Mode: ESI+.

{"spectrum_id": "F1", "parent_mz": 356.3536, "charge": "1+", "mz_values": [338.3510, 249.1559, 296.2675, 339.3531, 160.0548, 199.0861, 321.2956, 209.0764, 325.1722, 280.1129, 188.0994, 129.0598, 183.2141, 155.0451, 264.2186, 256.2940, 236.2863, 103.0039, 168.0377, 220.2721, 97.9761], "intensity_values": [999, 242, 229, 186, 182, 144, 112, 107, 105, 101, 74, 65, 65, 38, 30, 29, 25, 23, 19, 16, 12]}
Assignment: Best ion formula, uncertain: C22H46NO2+. Much of the strong signal is not assigned to this ion. Elutes at 0.0 min.

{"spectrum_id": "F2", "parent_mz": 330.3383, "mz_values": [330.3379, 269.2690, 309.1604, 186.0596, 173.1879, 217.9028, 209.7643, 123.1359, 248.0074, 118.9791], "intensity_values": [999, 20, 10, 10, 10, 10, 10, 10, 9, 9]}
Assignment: Composition C20H44NO2+; not identified further. A better scan would help confirm this. Elutes at 0.1 min.

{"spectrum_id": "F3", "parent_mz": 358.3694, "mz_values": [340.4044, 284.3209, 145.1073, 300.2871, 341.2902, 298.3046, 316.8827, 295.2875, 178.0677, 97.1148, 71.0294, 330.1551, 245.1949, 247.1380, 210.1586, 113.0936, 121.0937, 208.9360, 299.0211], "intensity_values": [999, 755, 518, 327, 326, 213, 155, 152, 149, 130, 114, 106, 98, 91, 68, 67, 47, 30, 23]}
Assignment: Best ion formula, uncertain: C22H48NO2+. Much of the strong signal is not assigned to this ion. Elutes at 0.1 min.

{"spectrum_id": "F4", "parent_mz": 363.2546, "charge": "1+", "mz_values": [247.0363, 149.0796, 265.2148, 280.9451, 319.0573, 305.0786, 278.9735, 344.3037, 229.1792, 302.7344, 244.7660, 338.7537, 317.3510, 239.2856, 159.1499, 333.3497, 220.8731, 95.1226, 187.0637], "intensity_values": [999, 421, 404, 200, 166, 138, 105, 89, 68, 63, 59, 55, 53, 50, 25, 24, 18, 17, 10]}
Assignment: Best ion formula, uncertain: C22H35O4+. A better scan would help confirm this. Much of the strong signal is not assigned to this ion. Elutes at 0.2 min.

{"spectrum_id": "F5", "parent_mz": 217.1080, "mz_values": [217.1076, 155.0710, 173.0812, 111.0449, 199.0977, 159.0320, 126.9242, 100.0019], "intensity_values": [999, 257, 207, 79, 57, 24, 23, 21], "annotation": ["C10H17O5+ precursor", "C8H11O3+ loss of C2H6O2", "C8H13O4+ loss of C2H4O", "C6H7O2+ loss of C4H10O3", "C10H15O4+ loss of H2O", "", "", ""]}
Assignment: Best ion formula, uncertain: C10H17O5+. The call may need more than this one scan. Confidence 0.53. Elutes at 0.3 min.
Chance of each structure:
- bis(2-hydroxyethyl) hexanedioate, O=C(CCCCC(=O)OCCO)OCCO as [M+H-H2O]+, p=6%
- Lactone G (AA-DEG), O=C1CCCCC(=O)OCCOCCO1 as [M+H]+, p=6%
- 6-[2-(2-hydroxyethoxy)ethoxy]-6-oxohexanoic acid, O=C(O)CCCCC(=O)OCCOCCO as [M+H-H2O]+, p=4%
- not listed, p=84%

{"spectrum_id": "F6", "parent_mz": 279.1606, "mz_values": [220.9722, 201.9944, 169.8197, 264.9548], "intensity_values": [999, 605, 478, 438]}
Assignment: Best ion formula, uncertain: C16H23O4+. A better scan would help confirm this. Elutes at 0.3 min.

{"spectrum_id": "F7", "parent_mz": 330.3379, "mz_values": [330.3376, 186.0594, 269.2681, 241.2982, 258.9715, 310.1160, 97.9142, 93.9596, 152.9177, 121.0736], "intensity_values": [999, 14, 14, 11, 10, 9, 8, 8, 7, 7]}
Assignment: Best ion formula, uncertain: C20H44NO2+. Elutes at 0.4 min.

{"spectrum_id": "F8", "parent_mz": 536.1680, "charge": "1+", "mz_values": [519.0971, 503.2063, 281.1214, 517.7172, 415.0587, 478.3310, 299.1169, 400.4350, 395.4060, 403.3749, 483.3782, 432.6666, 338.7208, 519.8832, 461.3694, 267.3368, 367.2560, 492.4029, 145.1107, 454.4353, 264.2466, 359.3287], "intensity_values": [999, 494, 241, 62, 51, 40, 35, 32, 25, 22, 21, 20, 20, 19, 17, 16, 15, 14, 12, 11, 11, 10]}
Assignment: Reads as siloxane background ion. A better scan would help confirm this. Confidence 0.89. Elutes at 0.5 min.

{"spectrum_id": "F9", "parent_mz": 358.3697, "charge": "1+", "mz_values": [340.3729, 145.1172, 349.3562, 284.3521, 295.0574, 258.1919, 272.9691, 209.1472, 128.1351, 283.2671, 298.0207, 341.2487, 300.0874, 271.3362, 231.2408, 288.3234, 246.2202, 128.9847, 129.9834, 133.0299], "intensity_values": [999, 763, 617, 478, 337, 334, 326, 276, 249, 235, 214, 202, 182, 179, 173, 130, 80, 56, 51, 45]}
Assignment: Composition C22H48NO2+; not identified further. A better scan would help confirm this. Much of the strong signal is not assigned to this ion. Elutes at 0.6 min.

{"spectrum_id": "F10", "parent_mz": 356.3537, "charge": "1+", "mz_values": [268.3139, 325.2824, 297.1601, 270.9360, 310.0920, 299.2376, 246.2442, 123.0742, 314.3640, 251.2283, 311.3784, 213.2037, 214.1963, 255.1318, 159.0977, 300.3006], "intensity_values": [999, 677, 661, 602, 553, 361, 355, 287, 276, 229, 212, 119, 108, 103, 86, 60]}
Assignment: Composition C22H46NO2+; not identified further. Much of the strong signal is not assigned to this ion. Elutes at 0.8 min.

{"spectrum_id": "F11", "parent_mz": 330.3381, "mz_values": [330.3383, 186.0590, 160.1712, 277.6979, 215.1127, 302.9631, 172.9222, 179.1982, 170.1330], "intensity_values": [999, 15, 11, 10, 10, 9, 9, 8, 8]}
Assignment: Best ion formula, uncertain: C20H44NO2+. A better scan would help confirm this. Elutes at 0.8 min.

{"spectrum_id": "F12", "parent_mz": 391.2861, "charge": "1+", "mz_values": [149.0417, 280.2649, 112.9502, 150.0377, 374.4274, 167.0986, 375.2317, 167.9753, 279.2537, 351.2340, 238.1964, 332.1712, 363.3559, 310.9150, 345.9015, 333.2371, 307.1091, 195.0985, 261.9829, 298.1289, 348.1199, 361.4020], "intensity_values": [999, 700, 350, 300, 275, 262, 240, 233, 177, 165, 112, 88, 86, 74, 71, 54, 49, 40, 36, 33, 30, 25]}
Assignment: Best ion formula, uncertain: C24H39O4+. A better scan would help confirm this. Much of the strong signal is not assigned to this ion. Elutes at 0.9 min.

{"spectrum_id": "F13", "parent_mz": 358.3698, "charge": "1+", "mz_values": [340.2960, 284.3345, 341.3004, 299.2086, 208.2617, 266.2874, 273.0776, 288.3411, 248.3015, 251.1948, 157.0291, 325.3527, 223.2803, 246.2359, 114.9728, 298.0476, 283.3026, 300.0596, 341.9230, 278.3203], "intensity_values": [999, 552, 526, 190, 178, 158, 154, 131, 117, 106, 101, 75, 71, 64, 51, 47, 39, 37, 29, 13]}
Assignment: Best ion formula, uncertain: C22H48NO2+. A better scan would help confirm this. Much of the strong signal is not assigned to this ion. Elutes at 1.0 min.

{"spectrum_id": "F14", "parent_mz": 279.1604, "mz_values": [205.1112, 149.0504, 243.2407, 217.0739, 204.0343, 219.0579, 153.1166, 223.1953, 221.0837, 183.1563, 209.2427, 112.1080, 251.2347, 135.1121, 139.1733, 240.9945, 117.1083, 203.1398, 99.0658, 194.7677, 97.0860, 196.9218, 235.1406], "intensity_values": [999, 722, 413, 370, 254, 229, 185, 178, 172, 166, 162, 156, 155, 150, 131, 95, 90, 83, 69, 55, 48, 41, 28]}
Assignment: Best ion formula, uncertain: C16H23O4+. A better scan would help confirm this. Much of the strong signal is not assigned to this ion. Elutes at 1.1 min.

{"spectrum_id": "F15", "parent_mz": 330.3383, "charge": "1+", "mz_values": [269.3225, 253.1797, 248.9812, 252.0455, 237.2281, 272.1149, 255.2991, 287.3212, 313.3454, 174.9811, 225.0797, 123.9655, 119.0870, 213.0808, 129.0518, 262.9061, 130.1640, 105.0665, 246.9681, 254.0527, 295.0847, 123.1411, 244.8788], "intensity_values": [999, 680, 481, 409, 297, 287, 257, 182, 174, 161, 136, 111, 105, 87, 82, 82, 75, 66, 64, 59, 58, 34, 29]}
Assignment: Best ion formula, uncertain: C20H44NO2+. A better scan would help confirm this. Much of the strong signal is not assigned to this ion. Elutes at 1.2 min.

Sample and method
Organism: Homo sapiens
Acquired on: LTQ Orbitrap Velos
Material: cells
Time: 48 h
Treatment: viral protein NSP5 C145A mutant plasmid
Strain: HEK293T
Title: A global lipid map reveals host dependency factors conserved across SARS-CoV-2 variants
